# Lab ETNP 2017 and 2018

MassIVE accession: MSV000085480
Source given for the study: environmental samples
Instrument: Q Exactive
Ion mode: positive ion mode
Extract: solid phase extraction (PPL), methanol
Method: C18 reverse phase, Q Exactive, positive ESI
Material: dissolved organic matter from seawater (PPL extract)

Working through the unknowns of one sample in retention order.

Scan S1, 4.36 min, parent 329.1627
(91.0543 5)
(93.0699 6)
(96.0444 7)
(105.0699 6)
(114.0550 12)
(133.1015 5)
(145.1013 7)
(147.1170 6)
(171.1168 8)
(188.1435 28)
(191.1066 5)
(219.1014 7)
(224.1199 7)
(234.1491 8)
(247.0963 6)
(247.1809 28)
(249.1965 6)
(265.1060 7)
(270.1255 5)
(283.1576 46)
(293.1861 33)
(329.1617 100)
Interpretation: Formula candidates: C16H26ClN2O3+ (score 0.28, explains 88%). Mass differences fit HCl to 293.1861, CH2O2 to 283.1576, HPO3 to 249.1965, C2H8NO4P to 188.1435. Fragments with one fitting formula: 171.1168 C13H15+, 147.1170 C11H15+, 145.1013 C11H13+, 133.1015 C10H13+, 114.0550 C5H8NO2+, 105.0699 C8H9+, 96.0444 C5H6NO+, 93.0699 C7H9+, 91.0543 C7H7+.

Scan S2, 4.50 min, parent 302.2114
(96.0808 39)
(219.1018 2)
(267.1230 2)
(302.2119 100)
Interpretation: Ion formula probably C19H28NO2+.
Fragment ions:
  m/z 96.0808 C6H10N+
  m/z 302.2119 precursor

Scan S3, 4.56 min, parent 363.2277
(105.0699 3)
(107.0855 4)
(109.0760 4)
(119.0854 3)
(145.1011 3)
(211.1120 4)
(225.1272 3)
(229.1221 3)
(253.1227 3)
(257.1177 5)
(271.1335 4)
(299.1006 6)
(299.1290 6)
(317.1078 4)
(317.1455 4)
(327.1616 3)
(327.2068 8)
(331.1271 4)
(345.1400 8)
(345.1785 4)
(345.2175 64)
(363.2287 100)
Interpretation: Ion formula probably C20H31N2O4+. This ion alone may not settle the call.
Fragment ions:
  m/z 105.0699 C8H9+
  m/z 107.0855 C8H11+
  m/z 109.0760 C6H9N2+
  m/z 119.0854 C9H11+
  m/z 145.1011 C11H13+
  m/z 229.1221 C15H17O2+
  m/z 253.1227 C17H17O2+
  m/z 271.1335 C17H19O3+
  m/z 327.2068 C20H27N2O2+
  m/z 345.2175 C20H29N2O3+
  m/z 363.2287 precursor

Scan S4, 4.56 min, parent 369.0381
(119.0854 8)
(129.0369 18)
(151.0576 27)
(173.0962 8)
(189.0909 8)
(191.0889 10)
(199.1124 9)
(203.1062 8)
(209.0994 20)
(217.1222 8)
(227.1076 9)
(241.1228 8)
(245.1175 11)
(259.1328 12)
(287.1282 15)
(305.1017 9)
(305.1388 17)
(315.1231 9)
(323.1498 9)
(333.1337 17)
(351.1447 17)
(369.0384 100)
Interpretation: Formula candidates: C17H18ClO3S2+ (score 0.10, explains 59%). Fragments with one fitting formula: 119.0854 C9H11+.

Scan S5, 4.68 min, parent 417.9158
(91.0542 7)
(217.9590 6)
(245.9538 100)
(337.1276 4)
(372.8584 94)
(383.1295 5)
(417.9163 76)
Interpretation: Likely inorganic or metal-containing ion.

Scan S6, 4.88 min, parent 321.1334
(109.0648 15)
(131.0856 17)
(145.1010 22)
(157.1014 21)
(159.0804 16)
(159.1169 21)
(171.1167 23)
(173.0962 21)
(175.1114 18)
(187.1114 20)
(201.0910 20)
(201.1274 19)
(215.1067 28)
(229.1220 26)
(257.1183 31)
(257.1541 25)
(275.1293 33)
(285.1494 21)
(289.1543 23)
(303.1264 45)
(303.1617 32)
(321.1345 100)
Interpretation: The ion is C17H21O6+. May be an in-source fragment.
Fragment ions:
  m/z 109.0648 C7H9O+
  m/z 131.0856 C10H11+
  m/z 145.1010 C11H13+
  m/z 157.1014 C12H13+
  m/z 159.0804 C11H11O+
  m/z 159.1169 C12H15+
  m/z 171.1167 C13H15+
  m/z 173.0962 C12H13O+
  m/z 175.1114 C12H15O+
  m/z 187.1114 C13H15O+
  m/z 201.0910 C13H13O2+
  m/z 201.1274 C14H17O+
  m/z 215.1067 C14H15O2+
  m/z 229.1220 C15H17O2+
  m/z 257.1183 C16H17O3+
  m/z 321.1345 precursor

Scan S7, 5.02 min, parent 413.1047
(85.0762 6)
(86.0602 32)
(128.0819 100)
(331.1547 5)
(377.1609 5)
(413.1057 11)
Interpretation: Formula candidates: C14H17N6O9+ (score 0.11, explains 65%); C17H22ClN4O4S+ (score 0.10, explains 72%). Fragments with one fitting formula: 128.0819 C5H10N3O+, 86.0602 C4H8NO+, 85.0762 C4H9N2+.

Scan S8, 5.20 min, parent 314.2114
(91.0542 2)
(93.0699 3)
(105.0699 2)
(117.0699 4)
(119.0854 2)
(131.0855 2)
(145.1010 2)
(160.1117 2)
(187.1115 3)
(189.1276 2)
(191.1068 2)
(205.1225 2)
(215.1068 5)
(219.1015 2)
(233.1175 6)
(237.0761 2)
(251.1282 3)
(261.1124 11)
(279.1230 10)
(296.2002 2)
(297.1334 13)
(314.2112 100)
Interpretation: Mass differences fit H2O to 296.2002. Fragments with one fitting formula: 160.1117 C11H14N+, 145.1010 C11H13+, 131.0855 C10H11+, 119.0854 C9H11+, 117.0699 C9H9+, 105.0699 C8H9+, 93.0699 C7H9+, 91.0542 C7H7+. Often a marker: 91.0542 (benzyl or tropylium); isomers are possible.

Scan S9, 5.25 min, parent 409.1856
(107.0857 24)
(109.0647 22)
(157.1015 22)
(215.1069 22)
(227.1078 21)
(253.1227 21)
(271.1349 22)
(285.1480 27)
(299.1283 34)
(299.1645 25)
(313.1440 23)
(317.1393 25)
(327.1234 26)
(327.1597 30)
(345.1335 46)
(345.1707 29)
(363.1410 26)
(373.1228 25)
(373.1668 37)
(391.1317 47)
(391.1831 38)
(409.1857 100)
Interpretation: Likely formula C21H28O8 ([M+H]+, ion C21H29O8+).
Fragment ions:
  m/z 107.0857 C8H11+
  m/z 109.0647 C7H9O+
  m/z 157.1015 C12H13+
  m/z 215.1069 C14H15O2+
  m/z 227.1078 C15H15O2+
  m/z 285.1480 C18H21O3+
  m/z 299.1283 C18H19O4+
  m/z 299.1645 C19H23O3+
  m/z 313.1440 C19H21O4+
  m/z 317.1393 C18H21O5+
  m/z 327.1234 C19H19O5+
  m/z 327.1597 C20H23O4+
  m/z 345.1335 C19H21O6+
  m/z 345.1707 C20H25O5+
  m/z 409.1857 precursor

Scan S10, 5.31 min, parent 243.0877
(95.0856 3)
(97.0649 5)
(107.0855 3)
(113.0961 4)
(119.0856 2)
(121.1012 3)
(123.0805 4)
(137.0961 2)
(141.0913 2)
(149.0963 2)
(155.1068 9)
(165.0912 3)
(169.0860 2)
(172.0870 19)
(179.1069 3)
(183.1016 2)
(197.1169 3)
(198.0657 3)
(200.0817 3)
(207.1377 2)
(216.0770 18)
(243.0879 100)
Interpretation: [M+H]+ of C12H10N4O2; probably lumichrome, Cc1cc2nc3[nH]c(=O)[nH]c(=O)c3nc2cc1C or a near isomer.

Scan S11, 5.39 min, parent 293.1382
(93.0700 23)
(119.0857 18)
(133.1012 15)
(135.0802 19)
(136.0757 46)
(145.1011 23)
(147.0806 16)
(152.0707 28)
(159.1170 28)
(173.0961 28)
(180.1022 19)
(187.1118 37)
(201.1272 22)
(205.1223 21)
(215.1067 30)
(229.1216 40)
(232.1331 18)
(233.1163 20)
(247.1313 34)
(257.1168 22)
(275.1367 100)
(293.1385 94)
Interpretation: Likely formula C16H20O5 ([M+H]+, ion C16H21O5+).
Candidates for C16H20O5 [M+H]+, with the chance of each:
  CC1C2(C)C(=O)OCC2(C)C23CC4OC4(C)C12CC(=O)O3: 0.18
  CC12OC3C4(C)C(=O)CCC4(C)C4(CC1O)OC(=O)CC324: 0.08
  none of these: 0.74
Fragment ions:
  m/z 93.0700 C7H9+
  m/z 119.0857 C9H11+
  m/z 133.1012 C10H13+
  m/z 135.0802 C9H11O+
  m/z 145.1011 C11H13+
  m/z 147.0806 C10H11O+
  m/z 159.1170 C12H15+
  m/z 173.0961 C12H13O+
  m/z 187.1118 C13H15O+
  m/z 201.1272 C14H17O+
  m/z 205.1223 C13H17O2+
  m/z 215.1067 C14H15O2+
  m/z 229.1216 C15H17O2+
  m/z 257.1168 C16H17O3+
  m/z 293.1385 precursor

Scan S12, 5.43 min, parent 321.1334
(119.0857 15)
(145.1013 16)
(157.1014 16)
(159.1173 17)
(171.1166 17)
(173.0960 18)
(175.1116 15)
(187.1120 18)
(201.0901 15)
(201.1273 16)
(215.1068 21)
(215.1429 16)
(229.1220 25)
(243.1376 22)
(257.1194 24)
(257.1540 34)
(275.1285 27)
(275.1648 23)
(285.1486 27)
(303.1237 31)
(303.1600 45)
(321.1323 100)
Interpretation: Likely formula C17H20O6 ([M+H]+, ion C17H21O6+).
Fragment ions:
  m/z 119.0857 C9H11+
  m/z 145.1013 C11H13+
  m/z 157.1014 C12H13+
  m/z 159.1173 C12H15+
  m/z 171.1166 C13H15+
  m/z 173.0960 C12H13O+
  m/z 175.1116 C12H15O+
  m/z 187.1120 C13H15O+
  m/z 201.1273 C14H17O+
  m/z 215.1068 C14H15O2+
  m/z 215.1429 C15H19O+
  m/z 229.1220 C15H17O2+
  m/z 243.1376 C16H19O2+
  m/z 275.1285 C16H19O4+
  m/z 303.1237 C17H19O5+
  m/z 321.1323 precursor

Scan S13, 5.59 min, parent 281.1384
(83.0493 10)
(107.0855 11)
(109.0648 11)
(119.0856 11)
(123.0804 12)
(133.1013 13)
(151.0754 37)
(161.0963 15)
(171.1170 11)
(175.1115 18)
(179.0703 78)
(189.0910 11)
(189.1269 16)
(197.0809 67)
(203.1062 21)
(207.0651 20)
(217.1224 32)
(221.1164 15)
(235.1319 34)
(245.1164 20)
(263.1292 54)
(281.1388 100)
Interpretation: Likely formula C15H20O5 ([M+H]+, ion C15H21O5+).
Fragment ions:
  m/z 83.0493 C5H7O+
  m/z 107.0855 C8H11+
  m/z 109.0648 C7H9O+
  m/z 119.0856 C9H11+
  m/z 123.0804 C8H11O+
  m/z 133.1013 C10H13+
  m/z 151.0754 C9H11O2+
  m/z 161.0963 C11H13O+
  m/z 171.1170 C13H15+
  m/z 175.1115 C12H15O+
  m/z 179.0703 C10H11O3+
  m/z 189.0910 C12H13O2+
  m/z 189.1269 C13H17O+
  m/z 197.0809 C10H13O4+
  m/z 203.1062 C13H15O2+
  m/z 207.0651 C11H11O4+
  m/z 217.1224 C14H17O2+
  m/z 221.1164 C13H17O3+
  m/z 245.1164 C15H17O3+
  m/z 281.1388 precursor

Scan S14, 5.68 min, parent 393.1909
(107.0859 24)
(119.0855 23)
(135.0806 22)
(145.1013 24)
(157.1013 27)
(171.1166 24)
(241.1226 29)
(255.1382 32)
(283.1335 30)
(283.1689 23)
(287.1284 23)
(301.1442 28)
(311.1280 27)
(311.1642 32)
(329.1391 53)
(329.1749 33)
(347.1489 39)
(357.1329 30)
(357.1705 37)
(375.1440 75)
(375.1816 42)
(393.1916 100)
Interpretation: Likely formula C21H28O7 ([M+H]+, ion C21H29O7+).
Fragment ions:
  m/z 107.0859 C8H11+
  m/z 119.0855 C9H11+
  m/z 135.0806 C9H11O+
  m/z 145.1013 C11H13+
  m/z 157.1013 C12H13+
  m/z 171.1166 C13H15+
  m/z 241.1226 C16H17O2+
  m/z 255.1382 C17H19O2+
  m/z 283.1335 C18H19O3+
  m/z 283.1689 C19H23O2+
  m/z 287.1284 C17H19O4+
  m/z 301.1442 C18H21O4+
  m/z 311.1280 C19H19O4+
  m/z 311.1642 C20H23O3+
  m/z 329.1391 C19H21O5+
  m/z 329.1749 C20H25O4+
  m/z 347.1489 C19H23O6+
  m/z 357.1705 C21H25O5+
  m/z 375.1816 C21H27O6+
  m/z 393.1916 precursor

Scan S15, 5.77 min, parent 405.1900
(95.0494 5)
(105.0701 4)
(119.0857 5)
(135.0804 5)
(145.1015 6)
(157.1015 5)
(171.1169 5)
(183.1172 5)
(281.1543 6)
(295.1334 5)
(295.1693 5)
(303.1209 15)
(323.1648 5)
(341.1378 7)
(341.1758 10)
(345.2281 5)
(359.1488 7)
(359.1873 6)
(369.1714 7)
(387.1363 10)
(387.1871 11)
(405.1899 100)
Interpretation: Likely formula C22H28O7 ([M+H]+, ion C22H29O7+). This scan alone may not settle the call.
Fragment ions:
  m/z 95.0494 C6H7O+
  m/z 105.0701 C8H9+
  m/z 119.0857 C9H11+
  m/z 135.0804 C9H11O+
  m/z 145.1015 C11H13+
  m/z 157.1015 C12H13+
  m/z 171.1169 C13H15+
  m/z 183.1172 C14H15+
  m/z 281.1543 C19H21O2+
  m/z 295.1334 C19H19O3+
  m/z 295.1693 C20H23O2+
  m/z 323.1648 C21H23O3+
  m/z 341.1378 C20H21O5+
  m/z 341.1758 C21H25O4+
  m/z 359.1488 C20H23O6+
  m/z 405.1899 precursor

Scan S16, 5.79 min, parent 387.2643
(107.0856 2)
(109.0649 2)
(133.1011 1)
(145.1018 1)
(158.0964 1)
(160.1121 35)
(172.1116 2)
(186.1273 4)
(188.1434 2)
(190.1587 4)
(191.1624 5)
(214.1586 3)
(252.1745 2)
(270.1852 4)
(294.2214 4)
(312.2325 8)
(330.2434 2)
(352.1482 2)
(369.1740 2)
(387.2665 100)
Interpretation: Likely formula C23H34N2O3 ([M+H]+, ion C23H35N2O3+).
Fragment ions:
  m/z 107.0856 C8H11+
  m/z 109.0649 C7H9O+
  m/z 133.1011 C10H13+
  m/z 145.1018 C11H13+
  m/z 158.0964 C11H12N+
  m/z 160.1121 C11H14N+
  m/z 172.1116 C12H14N+
  m/z 186.1273 C13H16N+
  m/z 188.1434 C13H18N+
  m/z 190.1587 C13H20N+
  m/z 214.1586 C15H20N+
  m/z 252.1745 C18H22N+
  m/z 270.1852 C18H24NO+
  m/z 294.2214 C21H28N+
  m/z 312.2325 C21H30NO+
  m/z 330.2434 C21H32NO2+
  m/z 387.2665 precursor

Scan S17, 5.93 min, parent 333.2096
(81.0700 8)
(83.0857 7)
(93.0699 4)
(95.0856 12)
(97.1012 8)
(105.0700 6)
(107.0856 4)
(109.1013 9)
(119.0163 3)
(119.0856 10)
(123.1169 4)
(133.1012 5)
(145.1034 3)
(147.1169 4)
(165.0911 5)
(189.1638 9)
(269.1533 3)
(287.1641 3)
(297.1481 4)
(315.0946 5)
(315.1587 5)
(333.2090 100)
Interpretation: Formula candidates: C17H33O4S+ (score 0.55, explains 79%). The first would be C17H32O4S as [M+H]+. Assuming C17H33O4S+: assigned ions: 189.1638 C14H21+, 165.0911 C10H13O2+, 147.1169 C11H15+, 133.1012 C10H13+, 123.1169 C9H15+, 119.0856 C9H11+, 119.0163 C4H7O2S+, 109.1013 C8H13+, 107.0856 C8H11+, 105.0700 C8H9+, 97.1012 C7H13+, 95.0856 C7H11+, 93.0699 C7H9+, 83.0857 C6H11+, 81.0700 C6H9+.

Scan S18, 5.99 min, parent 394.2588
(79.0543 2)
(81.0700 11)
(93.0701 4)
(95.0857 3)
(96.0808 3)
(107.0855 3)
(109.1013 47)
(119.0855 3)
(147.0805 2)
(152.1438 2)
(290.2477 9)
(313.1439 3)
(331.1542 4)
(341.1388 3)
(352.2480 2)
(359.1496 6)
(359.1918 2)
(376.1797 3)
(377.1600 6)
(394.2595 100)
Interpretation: Ion formula probably C22H36NO5+.
Fragment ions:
  m/z 79.0543 C6H7+
  m/z 81.0700 C6H9+
  m/z 93.0701 C7H9+
  m/z 95.0857 C7H11+
  m/z 96.0808 C6H10N+
  m/z 107.0855 C8H11+
  m/z 109.1013 C8H13+
  m/z 119.0855 C9H11+
  m/z 147.0805 C10H11O+
  m/z 152.1438 C10H18N+
  m/z 290.2477 C19H32NO+
  m/z 352.2480 C20H34NO4+
  m/z 394.2595 precursor

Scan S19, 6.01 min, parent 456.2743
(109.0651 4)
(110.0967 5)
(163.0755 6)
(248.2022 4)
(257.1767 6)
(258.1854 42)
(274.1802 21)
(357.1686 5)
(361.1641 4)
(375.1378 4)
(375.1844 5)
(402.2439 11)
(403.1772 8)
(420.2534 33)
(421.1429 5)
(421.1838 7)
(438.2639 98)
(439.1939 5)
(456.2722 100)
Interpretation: Likely formula C27H37NO5 ([M+H]+, ion C27H38NO5+).
Fragment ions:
  m/z 109.0651 C7H9O+
  m/z 110.0967 C7H12N+
  m/z 163.0755 C10H11O2+
  m/z 258.1854 C17H24NO+
  m/z 274.1802 C17H24NO2+
  m/z 402.2439 C27H32NO2+
  m/z 420.2534 C27H34NO3+
  m/z 438.2639 C27H36NO4+
  m/z 456.2722 precursor

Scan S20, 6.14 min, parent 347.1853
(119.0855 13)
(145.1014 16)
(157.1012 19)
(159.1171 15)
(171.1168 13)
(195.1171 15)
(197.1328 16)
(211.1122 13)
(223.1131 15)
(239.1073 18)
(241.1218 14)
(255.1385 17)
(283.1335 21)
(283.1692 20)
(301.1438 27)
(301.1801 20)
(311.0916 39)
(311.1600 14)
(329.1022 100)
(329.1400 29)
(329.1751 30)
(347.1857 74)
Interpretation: The ion is C20H27O5+.
Fragment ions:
  m/z 119.0855 C9H11+
  m/z 145.1014 C11H13+
  m/z 157.1012 C12H13+
  m/z 159.1171 C12H15+
  m/z 171.1168 C13H15+
  m/z 195.1171 C15H15+
  m/z 197.1328 C15H17+
  m/z 211.1122 C15H15O+
  m/z 241.1218 C16H17O2+
  m/z 255.1385 C17H19O2+
  m/z 283.1335 C18H19O3+
  m/z 283.1692 C19H23O2+
  m/z 301.1438 C18H21O4+
  m/z 301.1801 C19H25O3+
  m/z 329.1751 C20H25O4+
  m/z 347.1857 precursor

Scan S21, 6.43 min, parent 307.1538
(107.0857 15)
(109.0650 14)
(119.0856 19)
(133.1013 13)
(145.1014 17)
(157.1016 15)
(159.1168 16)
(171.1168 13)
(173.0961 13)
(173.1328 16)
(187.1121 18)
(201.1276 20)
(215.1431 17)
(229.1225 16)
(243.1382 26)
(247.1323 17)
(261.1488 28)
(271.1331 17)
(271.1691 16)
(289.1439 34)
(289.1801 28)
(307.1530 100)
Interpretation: Likely formula C17H22O5 ([M+H]+, ion C17H23O5+).
Fragment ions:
  m/z 107.0857 C8H11+
  m/z 109.0650 C7H9O+
  m/z 119.0856 C9H11+
  m/z 133.1013 C10H13+
  m/z 145.1014 C11H13+
  m/z 157.1016 C12H13+
  m/z 159.1168 C12H15+
  m/z 171.1168 C13H15+
  m/z 173.0961 C12H13O+
  m/z 173.1328 C13H17+
  m/z 187.1121 C13H15O+
  m/z 201.1276 C14H17O+
  m/z 215.1431 C15H19O+
  m/z 229.1225 C15H17O2+
  m/z 243.1382 C16H19O2+
  m/z 247.1323 C15H19O3+
  m/z 261.1488 C16H21O3+
  m/z 271.1331 C17H19O3+
  m/z 289.1439 C17H21O4+
  m/z 307.1530 precursor

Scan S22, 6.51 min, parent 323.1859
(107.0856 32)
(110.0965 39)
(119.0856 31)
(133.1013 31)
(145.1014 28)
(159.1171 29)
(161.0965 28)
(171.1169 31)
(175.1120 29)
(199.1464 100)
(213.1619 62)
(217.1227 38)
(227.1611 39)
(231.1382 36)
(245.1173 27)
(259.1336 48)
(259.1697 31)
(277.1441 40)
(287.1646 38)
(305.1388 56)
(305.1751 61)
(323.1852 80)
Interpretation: Likely formula C18H26O5 ([M+H]+, ion C18H27O5+).
Fragment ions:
  m/z 107.0856 C8H11+
  m/z 119.0856 C9H11+
  m/z 133.1013 C10H13+
  m/z 145.1014 C11H13+
  m/z 159.1171 C12H15+
  m/z 161.0965 C11H13O+
  m/z 171.1169 C13H15+
  m/z 175.1120 C12H15O+
  m/z 217.1227 C14H17O2+
  m/z 231.1382 C15H19O2+
  m/z 245.1173 C15H17O3+
  m/z 259.1336 C16H19O3+
  m/z 259.1697 C17H23O2+
  m/z 277.1441 C16H21O4+
  m/z 287.1646 C18H23O3+
  m/z 305.1751 C18H25O4+
  m/z 323.1852 precursor
